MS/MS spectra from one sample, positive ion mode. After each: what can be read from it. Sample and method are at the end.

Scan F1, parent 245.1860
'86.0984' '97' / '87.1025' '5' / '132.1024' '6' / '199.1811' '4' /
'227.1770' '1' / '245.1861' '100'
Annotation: Composition C12H25N2O3+; not identified further. A better scan would help confirm this. Observed at 2.2 min.

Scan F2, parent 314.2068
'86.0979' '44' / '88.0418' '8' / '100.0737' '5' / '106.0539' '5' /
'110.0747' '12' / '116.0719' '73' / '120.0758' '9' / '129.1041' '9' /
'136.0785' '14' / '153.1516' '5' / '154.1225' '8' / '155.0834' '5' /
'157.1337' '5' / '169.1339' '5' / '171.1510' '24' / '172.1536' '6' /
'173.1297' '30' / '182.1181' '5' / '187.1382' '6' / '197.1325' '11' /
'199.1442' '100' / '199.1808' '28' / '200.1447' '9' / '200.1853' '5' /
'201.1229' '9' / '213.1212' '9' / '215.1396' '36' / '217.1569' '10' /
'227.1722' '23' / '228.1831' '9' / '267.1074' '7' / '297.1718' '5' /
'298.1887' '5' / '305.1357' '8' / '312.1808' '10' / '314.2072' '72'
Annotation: Best ion formula, uncertain: C15H28N3O4+. A better scan would help confirm this. Observed at 2.2 min.
Assigned peaks: 116.0719 C5H10NO2+ | 154.1225 C9H16NO+ | 157.1337 C8H17N2O+ | 169.1339 C9H17N2O+ | 173.1297 C8H17N2O2+ | 182.1181 C10H16NO2+ | 199.1442 C10H19N2O2+ | 199.1808 C11H23N2O+ | 215.1396 C10H19N2O3+ | 314.2072 precursor

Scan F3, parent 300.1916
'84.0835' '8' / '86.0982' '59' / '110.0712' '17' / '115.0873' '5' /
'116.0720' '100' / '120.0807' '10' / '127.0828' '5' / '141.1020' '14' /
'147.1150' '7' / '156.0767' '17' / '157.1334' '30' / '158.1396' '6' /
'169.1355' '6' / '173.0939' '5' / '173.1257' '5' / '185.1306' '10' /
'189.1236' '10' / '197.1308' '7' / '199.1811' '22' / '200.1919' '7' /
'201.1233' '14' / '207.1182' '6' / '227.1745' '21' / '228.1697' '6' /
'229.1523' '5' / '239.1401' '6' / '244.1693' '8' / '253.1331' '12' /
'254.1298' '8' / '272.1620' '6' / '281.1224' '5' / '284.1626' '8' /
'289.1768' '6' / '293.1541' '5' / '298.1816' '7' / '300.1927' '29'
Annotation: Composition C14H26N3O4+; not identified further. A better scan would help confirm this. Observed at 2.2 min.

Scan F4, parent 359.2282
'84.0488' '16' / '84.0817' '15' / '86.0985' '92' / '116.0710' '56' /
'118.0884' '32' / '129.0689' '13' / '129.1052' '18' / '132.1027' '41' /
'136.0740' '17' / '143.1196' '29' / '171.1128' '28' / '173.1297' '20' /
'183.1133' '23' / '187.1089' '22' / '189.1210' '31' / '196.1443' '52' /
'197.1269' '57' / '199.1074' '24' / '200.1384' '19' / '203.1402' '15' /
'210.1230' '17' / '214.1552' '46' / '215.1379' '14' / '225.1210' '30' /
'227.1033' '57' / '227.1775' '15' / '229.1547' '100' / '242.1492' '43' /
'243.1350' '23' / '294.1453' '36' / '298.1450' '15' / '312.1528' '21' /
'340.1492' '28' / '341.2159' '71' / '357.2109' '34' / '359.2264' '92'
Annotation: Small ions: 132.1027 C6H14NO2+, 116.0710 C5H10NO2+, 84.0817 C5H10N+. Possible markers: 84.0817 (lysine or pipecolate immonium). No confident formula. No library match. Observed at 2.2 min.

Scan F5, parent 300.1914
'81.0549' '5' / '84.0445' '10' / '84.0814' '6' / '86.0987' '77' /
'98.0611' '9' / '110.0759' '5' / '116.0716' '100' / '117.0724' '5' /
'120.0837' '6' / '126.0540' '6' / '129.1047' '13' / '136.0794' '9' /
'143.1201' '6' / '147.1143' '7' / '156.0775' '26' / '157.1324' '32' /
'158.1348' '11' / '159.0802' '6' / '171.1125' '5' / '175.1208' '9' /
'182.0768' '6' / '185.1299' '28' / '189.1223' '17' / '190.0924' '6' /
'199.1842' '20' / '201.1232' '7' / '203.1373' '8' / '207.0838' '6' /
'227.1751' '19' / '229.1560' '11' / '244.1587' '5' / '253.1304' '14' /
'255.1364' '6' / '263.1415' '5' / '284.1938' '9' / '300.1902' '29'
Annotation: Ion C14H26N3O4+, likely [M+H]+ of C14H25N3O4; structure open. Observed at 2.2 min.
Structure candidates for C14H25N3O4 [M+H]+, most likely first: Leu-Ala-Pro, CC(C)CC(N)C(=O)NC(C)C(=O)N1CCCC1C(=O)O (0.19) | Ala-Ile-Pro, CCC(C)C(NC(=O)C(C)N)C(=O)N1CCCC1C(=O)O (0.12) | Ala-Leu-Pro, CC(C)CC(NC(=O)C(C)N)C(=O)N1CCCC1C(=O)O (0.10) | Ile-Ala-Pro, CCC(C)C(N)C(=O)NC(C)C(=O)N1CCCC1C(=O)O (0.09) | not listed (0.50)
Assigned peaks: 84.0445 C4H6NO+ | 84.0814 C5H10N+ | 98.0611 C5H8NO+ | 116.0716 C5H10NO2+ | 147.1143 C6H15N2O2+ | 156.0775 C6H10N3O2+ | 159.0802 C11H11O+ | 171.1125 C8H15N2O2+ | 185.1299 C9H17N2O2+ | 201.1232 C9H17N2O3+ | 227.1751 C12H23N2O2+ | 229.1560 C11H21N2O3+ | 253.1304 C13H19NO4+• | 300.1902 precursor

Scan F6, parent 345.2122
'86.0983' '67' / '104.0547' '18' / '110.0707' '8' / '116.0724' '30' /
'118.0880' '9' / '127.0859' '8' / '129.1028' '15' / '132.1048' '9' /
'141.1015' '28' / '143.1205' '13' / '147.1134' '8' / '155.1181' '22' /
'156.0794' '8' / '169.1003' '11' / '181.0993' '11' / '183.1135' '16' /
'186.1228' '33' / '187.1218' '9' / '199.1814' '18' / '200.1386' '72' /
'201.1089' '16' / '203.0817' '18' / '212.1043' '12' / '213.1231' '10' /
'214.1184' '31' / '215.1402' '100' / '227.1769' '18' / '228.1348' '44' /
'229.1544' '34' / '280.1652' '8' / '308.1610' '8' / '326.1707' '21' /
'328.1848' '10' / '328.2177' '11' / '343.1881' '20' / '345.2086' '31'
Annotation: Ion C15H29N4O5+, likely [M+H]+ of C15H28N4O5; structure open. Observed at 2.3 min.

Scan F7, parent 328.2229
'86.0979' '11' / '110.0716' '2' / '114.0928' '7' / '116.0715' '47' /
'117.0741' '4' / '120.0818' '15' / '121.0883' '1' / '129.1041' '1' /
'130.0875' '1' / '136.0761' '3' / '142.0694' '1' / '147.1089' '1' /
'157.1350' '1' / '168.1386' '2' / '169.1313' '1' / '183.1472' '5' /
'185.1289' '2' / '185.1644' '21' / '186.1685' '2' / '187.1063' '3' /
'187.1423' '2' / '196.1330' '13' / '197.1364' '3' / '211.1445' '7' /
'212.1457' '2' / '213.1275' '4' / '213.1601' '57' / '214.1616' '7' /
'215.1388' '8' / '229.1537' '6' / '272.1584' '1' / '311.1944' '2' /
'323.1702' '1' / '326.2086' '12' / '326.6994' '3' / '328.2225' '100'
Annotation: [M+H]+ of C16H29N3O4; a weak lead is Ile-Val-Pro, CCC(C)C(N)C(=O)NC(C(=O)N1CCCC1C(=O)O)C(C)C or something close to it. Likely class: Carboxylic acids and derivatives. Observed at 2.3 min.
Structure candidates for C16H29N3O4 [M+H]+, most likely first: Leu-Val-Pro, CC(C)CC(N)C(=O)NC(C(=O)N1CCCC1C(=O)O)C(C)C (0.06) | Ile-Val-Pro, CCC(C)C(N)C(=O)NC(C(=O)N1CCCC1C(=O)O)C(C)C (0.06) | not listed (0.88)
Assigned peaks: 116.0715 C5H10NO2+ | 120.0818 C8H10N+ | 136.0761 C8H10NO+ | 168.1386 C10H18NO+ | 196.1330 C11H18NO2+ | 211.1445 C11H19N2O2+ | 213.1275 C15H17O+ | 213.1601 C11H21N2O2+ | 215.1388 C10H19N2O3+ | 328.2225 precursor

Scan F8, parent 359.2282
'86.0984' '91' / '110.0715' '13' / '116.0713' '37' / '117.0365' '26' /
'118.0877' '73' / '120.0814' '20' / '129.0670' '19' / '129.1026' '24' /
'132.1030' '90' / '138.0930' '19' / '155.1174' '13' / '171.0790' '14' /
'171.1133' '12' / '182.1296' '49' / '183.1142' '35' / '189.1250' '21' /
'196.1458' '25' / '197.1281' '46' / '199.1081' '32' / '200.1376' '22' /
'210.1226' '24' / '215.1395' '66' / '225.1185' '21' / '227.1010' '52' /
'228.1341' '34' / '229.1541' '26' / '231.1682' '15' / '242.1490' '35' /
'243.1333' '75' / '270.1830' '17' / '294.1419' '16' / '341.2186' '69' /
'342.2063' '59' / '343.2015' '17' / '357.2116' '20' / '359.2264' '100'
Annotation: Neutral losses: H2O to 341.2186. Small ions: 132.1030 C6H14NO2+, 120.0814 C8H10N+, 116.0713 C5H10NO2+, 110.0715 C5H8N3+. Possible markers: 120.0814 (phenylalanine immonium). No confident formula. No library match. Observed at 2.3 min.

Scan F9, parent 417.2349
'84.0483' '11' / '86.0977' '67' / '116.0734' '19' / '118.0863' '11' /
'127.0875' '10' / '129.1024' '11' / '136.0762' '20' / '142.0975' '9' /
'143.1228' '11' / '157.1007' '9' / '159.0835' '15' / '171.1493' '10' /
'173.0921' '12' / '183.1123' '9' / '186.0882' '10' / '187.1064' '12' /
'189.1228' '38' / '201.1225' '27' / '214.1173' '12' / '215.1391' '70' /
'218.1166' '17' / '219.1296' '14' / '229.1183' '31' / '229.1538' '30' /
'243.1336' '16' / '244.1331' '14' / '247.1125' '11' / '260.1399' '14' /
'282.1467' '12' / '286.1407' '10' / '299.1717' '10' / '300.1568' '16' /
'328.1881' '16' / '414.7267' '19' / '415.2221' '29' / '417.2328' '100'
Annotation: Small ions: 173.0921 C7H13N2O3+, 142.0975 C6H12N3O+, 136.0762 C8H10NO+, 127.0875 C6H11N2O+, 118.0863 C5H12NO2+. Possible markers: 136.0762 (tyrosine immonium). No confident formula. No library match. Observed at 2.3 min.

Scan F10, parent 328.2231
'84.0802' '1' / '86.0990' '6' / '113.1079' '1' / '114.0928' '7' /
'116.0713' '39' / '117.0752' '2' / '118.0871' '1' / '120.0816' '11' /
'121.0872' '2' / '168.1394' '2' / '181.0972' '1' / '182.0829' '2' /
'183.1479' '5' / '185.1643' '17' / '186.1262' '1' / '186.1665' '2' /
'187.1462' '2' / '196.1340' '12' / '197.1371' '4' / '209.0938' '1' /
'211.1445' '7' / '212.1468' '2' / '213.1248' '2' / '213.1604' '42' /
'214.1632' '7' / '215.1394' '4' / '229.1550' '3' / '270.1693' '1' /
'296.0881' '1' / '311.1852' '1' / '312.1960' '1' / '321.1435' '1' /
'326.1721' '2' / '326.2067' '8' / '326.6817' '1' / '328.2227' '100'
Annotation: [M+H]+ of C16H29N3O4; a weak lead is Ile-Val-Pro, CCC(C)C(N)C(=O)NC(C(=O)N1CCCC1C(=O)O)C(C)C or something close to it. Observed at 2.3 min.
Structure candidates for C16H29N3O4 [M+H]+, most likely first: Leu-Val-Pro, CC(C)CC(N)C(=O)NC(C(=O)N1CCCC1C(=O)O)C(C)C (0.06) | Ile-Val-Pro, CCC(C)C(N)C(=O)NC(C(=O)N1CCCC1C(=O)O)C(C)C (0.06) | not listed (0.88)
Assigned peaks: 116.0713 C5H10NO2+ | 120.0816 C8H10N+ | 168.1394 C10H18NO+ | 196.1340 C11H18NO2+ | 211.1445 C11H19N2O2+ | 213.1248 C10H17N2O3+ | 213.1604 C11H21N2O2+ | 215.1394 C10H19N2O3+ | 229.1550 C11H21N2O3+ | 328.2227 precursor

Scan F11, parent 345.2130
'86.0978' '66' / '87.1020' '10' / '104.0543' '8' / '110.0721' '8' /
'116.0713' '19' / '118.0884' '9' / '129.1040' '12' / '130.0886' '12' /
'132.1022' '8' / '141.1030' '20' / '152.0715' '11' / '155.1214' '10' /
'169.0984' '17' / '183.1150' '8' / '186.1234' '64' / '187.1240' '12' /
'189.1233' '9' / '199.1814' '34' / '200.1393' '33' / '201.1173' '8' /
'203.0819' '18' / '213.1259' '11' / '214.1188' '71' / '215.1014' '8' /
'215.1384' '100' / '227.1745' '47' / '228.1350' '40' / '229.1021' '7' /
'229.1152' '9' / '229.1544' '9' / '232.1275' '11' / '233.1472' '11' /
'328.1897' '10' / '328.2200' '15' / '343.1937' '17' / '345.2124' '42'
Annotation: Ion C15H29N4O5+, likely [M+H]+ of C15H28N4O5; structure open. Observed at 2.3 min.

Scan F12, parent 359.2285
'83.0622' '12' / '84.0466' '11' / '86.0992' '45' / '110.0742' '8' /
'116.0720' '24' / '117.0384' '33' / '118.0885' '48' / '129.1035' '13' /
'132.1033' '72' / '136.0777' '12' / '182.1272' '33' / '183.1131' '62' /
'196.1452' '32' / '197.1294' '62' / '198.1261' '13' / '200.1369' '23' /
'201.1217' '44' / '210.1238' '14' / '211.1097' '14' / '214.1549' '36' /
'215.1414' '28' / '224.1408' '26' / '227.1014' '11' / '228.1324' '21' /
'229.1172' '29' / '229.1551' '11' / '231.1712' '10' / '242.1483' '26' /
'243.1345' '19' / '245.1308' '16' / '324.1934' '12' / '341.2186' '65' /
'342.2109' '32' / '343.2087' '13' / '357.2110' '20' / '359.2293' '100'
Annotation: Ion C16H31N4O5+, likely [M+H]+ of C16H30N4O5; structure open. A better scan would help confirm this. Observed at 2.3 min.
Assigned peaks: 129.1035 C6H13N2O+ | 132.1033 C6H14NO2+ | 183.1131 C9H15N2O2+ | 196.1452 C10H18N3O+ | 197.1294 C10H17N2O2+ | 210.1238 C10H16N3O2+ | 214.1549 C10H20N3O2+ | 215.1414 C13H17N3+• | 224.1408 C11H18N3O2+ | 229.1551 C11H21N2O3+ | 231.1712 C11H23N2O3+ | 243.1345 C11H19N2O4+ | 324.1934 C16H26N3O4+ | 341.2186 C16H29N4O4+ | 359.2293 precursor

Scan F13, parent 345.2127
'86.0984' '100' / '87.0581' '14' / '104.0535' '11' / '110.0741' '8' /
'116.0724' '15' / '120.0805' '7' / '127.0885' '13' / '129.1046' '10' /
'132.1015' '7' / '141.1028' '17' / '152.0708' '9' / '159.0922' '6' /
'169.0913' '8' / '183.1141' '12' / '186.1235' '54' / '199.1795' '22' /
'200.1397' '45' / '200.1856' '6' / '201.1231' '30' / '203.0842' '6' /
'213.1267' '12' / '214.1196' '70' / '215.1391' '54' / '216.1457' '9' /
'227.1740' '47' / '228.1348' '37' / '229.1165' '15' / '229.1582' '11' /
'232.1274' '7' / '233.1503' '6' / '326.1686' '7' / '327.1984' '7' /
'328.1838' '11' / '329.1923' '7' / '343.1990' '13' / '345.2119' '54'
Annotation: Small ions: 159.0922 C10H11N2+, 141.1028 C7H13N2O+, 120.0805 C8H10N+. No confident formula. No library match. Observed at 2.3 min.

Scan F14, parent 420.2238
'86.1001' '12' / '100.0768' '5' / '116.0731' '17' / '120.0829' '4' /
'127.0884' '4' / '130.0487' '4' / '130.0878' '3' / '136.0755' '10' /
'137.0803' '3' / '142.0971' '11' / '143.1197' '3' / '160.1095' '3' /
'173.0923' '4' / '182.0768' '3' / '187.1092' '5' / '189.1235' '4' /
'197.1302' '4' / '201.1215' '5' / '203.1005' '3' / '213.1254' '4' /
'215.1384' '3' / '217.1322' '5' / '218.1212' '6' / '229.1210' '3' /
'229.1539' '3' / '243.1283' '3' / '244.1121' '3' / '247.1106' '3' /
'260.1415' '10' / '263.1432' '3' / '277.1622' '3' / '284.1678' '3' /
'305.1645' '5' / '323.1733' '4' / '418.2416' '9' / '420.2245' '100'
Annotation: Ion C20H30N5O5+, likely [M+H]+ of C20H29N5O5; structure open. Likely class: Carboxylic acids and derivatives. A better scan would help confirm this. Observed at 2.3 min.
Structure candidates for C20H29N5O5 [M+H]+, most likely first: NC(N)=NCCCCC(=O)NC(Cc1ccc(O)cc1)C(=O)N1CCCC1C(=O)O (in silico) (0.19) | not listed (0.81)
Assigned peaks: 100.0768 C5H10NO+ | 136.0755 C8H10NO+ | 142.0971 C6H12N3O+ | 160.1095 C6H14N3O2+ | 173.0923 C7H13N2O3+ | 182.0768 C4H12N3O5+ | 187.1092 C8H15N2O3+ | 189.1235 C8H17N2O3+ | 197.1302 C10H17N2O2+ | 229.1210 C13H15N3O+• | 244.1121 C18H14N+ | 323.1733 C15H23N4O4+ | 420.2245 precursor

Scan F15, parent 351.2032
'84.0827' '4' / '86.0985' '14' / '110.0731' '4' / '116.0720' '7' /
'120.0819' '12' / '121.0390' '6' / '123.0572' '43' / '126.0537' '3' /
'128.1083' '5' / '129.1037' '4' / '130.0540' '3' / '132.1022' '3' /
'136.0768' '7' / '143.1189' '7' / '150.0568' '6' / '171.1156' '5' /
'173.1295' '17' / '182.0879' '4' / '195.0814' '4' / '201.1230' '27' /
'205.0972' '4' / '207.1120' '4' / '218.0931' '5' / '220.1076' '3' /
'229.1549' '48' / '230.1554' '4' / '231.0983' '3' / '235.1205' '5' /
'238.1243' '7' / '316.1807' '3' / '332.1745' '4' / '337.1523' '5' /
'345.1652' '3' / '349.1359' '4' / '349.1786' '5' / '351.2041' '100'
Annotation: Best ion formula, uncertain: C17H27N4O4+. Observed at 2.3 min.
Assigned peaks: 120.0819 C8H10N+ | 128.1083 C7H14NO+ | 132.1022 C6H14NO2+ | 136.0768 C8H10NO+ | 143.1189 C7H15N2O+ | 173.1295 C8H17N2O2+ | 195.0814 C14H11O+ | 201.1230 C9H17N2O3+ | 205.0972 C11H13N2O2+ | 218.0931 C11H12N3O2+ | 220.1076 C11H14N3O2+ | 229.1549 C11H21N2O3+ | 235.1205 C11H15N4O2+ | 238.1243 C16H16NO+ | 351.2041 precursor

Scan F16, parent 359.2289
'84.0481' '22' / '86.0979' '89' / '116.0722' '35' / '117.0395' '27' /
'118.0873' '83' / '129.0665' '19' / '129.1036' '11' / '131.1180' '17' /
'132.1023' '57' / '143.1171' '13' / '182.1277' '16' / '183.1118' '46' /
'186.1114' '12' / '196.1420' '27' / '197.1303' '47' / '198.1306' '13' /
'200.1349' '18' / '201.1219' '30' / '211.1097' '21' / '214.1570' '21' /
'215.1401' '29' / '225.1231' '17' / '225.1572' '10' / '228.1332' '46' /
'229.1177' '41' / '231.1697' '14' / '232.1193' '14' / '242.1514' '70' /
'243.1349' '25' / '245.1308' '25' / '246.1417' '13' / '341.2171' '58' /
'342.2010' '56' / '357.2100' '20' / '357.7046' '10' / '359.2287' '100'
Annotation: Composition C16H31N4O5+; not identified further. A better scan would help confirm this. Observed at 2.3 min.

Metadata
Organism: Mus musculus
MS platform: maXis
Study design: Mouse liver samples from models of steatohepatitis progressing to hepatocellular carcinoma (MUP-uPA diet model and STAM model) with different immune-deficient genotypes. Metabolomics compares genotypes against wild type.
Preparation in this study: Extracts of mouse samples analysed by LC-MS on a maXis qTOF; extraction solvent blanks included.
Model: STAM
Genotype: wild type
Study: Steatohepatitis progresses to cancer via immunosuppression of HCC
